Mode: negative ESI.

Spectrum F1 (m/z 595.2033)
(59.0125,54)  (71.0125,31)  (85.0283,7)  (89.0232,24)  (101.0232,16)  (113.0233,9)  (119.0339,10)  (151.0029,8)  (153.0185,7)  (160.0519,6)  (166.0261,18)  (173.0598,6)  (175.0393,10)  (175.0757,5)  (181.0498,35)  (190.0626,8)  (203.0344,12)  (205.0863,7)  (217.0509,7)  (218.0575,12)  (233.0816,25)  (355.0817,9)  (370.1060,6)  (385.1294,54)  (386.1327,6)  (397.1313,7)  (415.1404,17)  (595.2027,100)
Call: Losses from the precursor: C6H12O6 to 415.1404. Small ions: 166.0261 C6H4N3O3-. Collision energy 27.5.

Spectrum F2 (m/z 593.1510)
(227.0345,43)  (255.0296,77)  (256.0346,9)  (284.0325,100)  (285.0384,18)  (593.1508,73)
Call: Tentatively kaempferol-3-O-rutinoside, CC1OC(OCC2OC(Oc3c(-c4ccc(O)cc4)oc4cc(O)cc(O)c4c3=O)C(O)C(O)C2O)C(O)C(O)C1O or a related isomer (C27H30O15, [M-H]-). Confidence 0.66. Collision energy 27.5.
Annotated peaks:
227.0345 C13H7O4-
284.0325 C15H8O6-•
593.1508 C27H29O15- precursor
Candidates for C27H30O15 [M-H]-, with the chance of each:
kaempferol-3-O-rutinoside, CC1OC(OCC2OC(Oc3c(-c4ccc(O)cc4)oc4cc(O)cc(O)c4c3=O)C(O)C(O)C2O)C(O)C(O)C1O: 0.66
Kaempferol-3-O-glucoside-3''-rhamnoside, CC1OC(OC2C(O)C(CO)OC(Oc3c(-c4ccc(O)cc4)oc4cc(O)cc(O)c4c3=O)C2O)C(O)C(O)C1O: 0.03
Kaempferol-7-O-neohesperidoside, CC1OC(OC2C(Oc3c(-c4ccc(O)cc4)oc4cc(O)cc(O)c4c3=O)OC(CO)C(O)C2O)C(O)C(O)C1O: 0.03
none of these: 0.28

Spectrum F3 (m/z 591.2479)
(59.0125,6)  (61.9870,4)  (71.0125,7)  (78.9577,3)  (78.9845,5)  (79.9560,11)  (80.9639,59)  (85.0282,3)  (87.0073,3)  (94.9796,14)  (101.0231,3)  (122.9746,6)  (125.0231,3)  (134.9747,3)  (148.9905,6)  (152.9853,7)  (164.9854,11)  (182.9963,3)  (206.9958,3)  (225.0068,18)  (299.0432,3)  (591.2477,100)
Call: C27H43O12S-; most likely C27H44O12S as [M-H]-. No structure assigned. Collision energy 27.5.

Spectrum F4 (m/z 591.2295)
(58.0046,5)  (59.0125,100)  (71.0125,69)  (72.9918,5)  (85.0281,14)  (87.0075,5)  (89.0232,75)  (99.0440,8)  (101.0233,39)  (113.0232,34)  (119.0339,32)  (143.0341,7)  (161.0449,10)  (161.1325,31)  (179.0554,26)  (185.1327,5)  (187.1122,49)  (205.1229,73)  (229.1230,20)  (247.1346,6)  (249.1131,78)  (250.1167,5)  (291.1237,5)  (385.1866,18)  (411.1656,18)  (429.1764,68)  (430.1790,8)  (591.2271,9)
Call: Losses from the precursor: C6H10O5 to 429.1764, C6H12O6 to 411.1656. Collision energy 27.5.

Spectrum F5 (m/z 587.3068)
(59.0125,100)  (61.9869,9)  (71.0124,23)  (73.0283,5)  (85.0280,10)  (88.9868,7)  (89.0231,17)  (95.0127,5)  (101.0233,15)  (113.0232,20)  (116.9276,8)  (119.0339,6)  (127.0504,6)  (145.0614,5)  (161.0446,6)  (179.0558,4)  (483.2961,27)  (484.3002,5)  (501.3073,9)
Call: Best ion formula, uncertain: C29H47O12-. The call may need more than this one scan. Collision energy 27.5.

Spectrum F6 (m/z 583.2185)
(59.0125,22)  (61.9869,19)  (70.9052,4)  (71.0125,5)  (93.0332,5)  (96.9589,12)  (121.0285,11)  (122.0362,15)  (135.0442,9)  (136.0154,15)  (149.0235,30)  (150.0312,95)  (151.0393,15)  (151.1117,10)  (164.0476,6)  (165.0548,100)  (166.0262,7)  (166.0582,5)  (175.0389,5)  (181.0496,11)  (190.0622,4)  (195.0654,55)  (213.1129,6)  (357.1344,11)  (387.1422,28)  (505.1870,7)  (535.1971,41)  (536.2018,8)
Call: Small ions: 166.0262 C6H4N3O3-, 150.0312 C6H4N3O2-, 122.0362 C5H4N3O-. Collision energy 27.5.

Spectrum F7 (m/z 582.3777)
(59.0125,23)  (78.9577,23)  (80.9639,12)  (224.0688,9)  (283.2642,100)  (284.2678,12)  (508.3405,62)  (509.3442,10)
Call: Best ion formula, uncertain: C28H57NO9P-. The call may need more than this one scan. Confidence 0.66. Collision energy 27.5.
Annotated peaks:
224.0688 C7H15NO5P-
283.2642 C18H35O2-
508.3405 C25H51NO7P- (loss of C3H6O2)

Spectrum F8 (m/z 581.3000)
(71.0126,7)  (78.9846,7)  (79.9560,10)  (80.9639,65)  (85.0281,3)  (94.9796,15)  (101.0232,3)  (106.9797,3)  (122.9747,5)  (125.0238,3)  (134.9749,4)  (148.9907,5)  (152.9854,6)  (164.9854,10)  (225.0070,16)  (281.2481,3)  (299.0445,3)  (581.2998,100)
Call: Best ion formula, uncertain: C27H49O11S-. The call may need more than this one scan. Collision energy 27.5.

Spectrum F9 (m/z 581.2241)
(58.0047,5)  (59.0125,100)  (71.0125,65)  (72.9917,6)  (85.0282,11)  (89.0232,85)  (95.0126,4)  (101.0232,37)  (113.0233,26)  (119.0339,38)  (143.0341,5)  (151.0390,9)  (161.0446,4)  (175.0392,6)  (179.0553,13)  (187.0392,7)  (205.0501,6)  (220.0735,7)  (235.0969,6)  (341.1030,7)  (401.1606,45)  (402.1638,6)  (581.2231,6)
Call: Best ion formula, uncertain: C28H37O13-. The call may need more than this one scan. Collision energy 27.5.

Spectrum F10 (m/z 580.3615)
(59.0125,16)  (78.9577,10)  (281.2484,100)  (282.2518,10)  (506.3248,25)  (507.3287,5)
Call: A weak lead: LPC 18:1, C26H52NO7P, [M+CH3COO]-. The call may need more than this one scan. Confidence 0.66. Collision energy 27.5.
Annotated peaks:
281.2484 C18H33O2-
506.3248 C25H49NO7P- (loss of C3H6O2)

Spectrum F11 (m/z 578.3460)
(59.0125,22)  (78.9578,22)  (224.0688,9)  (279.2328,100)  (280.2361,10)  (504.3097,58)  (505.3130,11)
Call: A weak lead: LPC 18:2, C26H50NO7P, [M+CH3COO]-. Confidence 0.50. Collision energy 27.5.
Annotated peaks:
224.0688 C7H15NO5P-
279.2328 C18H31O2-
504.3097 C25H47NO7P- (loss of C3H6O2)

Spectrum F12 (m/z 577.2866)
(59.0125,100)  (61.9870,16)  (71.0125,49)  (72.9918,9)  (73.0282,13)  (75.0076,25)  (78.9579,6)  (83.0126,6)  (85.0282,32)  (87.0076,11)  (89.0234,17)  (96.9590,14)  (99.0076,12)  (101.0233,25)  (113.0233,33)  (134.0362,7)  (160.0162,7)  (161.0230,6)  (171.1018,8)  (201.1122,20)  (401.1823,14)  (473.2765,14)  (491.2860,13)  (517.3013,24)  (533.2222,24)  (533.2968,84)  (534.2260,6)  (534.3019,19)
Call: Losses from the precursor: CO2 to 533.2968, C3H2O3 to 491.2860. Collision energy 27.5.

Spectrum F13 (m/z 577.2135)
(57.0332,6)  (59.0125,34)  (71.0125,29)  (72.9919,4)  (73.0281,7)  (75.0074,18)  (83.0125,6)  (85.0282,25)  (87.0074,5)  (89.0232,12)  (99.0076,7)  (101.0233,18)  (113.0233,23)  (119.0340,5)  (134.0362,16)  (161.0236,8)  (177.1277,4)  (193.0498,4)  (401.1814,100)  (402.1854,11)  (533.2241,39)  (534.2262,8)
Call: Losses from the precursor: CO2 to 533.2241, C6H8O6 to 401.1814. Collision energy 27.5.

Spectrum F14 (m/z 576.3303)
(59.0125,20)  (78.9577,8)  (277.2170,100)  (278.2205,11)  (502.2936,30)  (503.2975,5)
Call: C28H51NO9P-; most likely C26H48NO7P as [M+CH3COO]-. No structure assigned. Likely class: Glycerophospholipids. Confidence 0.85. Collision energy 27.5.
Annotated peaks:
277.2170 C18H29O2-
502.2936 C25H45NO7P- (loss of C3H6O2)

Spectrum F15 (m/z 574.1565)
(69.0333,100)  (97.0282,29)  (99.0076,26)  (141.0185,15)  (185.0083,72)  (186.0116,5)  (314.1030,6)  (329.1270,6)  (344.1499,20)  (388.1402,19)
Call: Tentative formulas, best first: C19H32N3O15S- (score 0.19, explains 92%). Collision energy 27.5.

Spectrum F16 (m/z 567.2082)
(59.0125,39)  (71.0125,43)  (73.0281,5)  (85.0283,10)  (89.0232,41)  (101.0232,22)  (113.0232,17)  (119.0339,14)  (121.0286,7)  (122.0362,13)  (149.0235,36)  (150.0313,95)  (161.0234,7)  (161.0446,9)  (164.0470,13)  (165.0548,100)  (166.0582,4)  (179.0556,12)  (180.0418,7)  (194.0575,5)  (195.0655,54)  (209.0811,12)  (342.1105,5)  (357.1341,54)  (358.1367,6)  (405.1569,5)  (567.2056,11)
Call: Small ions: 150.0313 C6H4N3O2-, 122.0362 C5H4N3O-. Collision energy 27.5.

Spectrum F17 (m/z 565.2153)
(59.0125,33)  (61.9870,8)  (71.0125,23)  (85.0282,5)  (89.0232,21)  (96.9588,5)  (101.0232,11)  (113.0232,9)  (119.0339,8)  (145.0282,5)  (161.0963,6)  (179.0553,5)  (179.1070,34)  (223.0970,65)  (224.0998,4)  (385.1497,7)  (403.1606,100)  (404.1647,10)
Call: Tentative formulas, best first: C25H33N4O11- (score 0.10, explains 83%). Collision energy 27.5.

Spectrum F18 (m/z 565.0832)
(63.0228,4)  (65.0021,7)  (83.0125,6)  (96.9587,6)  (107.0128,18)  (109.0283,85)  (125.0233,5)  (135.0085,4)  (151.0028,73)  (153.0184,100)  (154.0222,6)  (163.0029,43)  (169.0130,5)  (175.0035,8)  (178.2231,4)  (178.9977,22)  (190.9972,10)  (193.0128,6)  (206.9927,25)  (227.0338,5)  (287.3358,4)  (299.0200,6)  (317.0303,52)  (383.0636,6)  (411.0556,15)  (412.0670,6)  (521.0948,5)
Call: C24H21O16-; most likely C24H22O16 as [M-H]-. No structure assigned. Collision energy 27.5.

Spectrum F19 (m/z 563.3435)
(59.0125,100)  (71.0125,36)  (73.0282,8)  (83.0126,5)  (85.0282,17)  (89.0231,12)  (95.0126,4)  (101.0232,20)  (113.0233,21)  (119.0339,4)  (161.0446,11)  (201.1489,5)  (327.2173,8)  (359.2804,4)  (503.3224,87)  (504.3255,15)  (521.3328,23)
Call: Losses from the precursor: C2H2O to 521.3328, C2H4O2 to 503.3224. Collision energy 27.5.

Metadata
Study organism: Portulaca oleracea
Acquired on: Q Exactive
Project: Reference metabolome of Portulaca oleracea, several tissues, redundant spectra removed
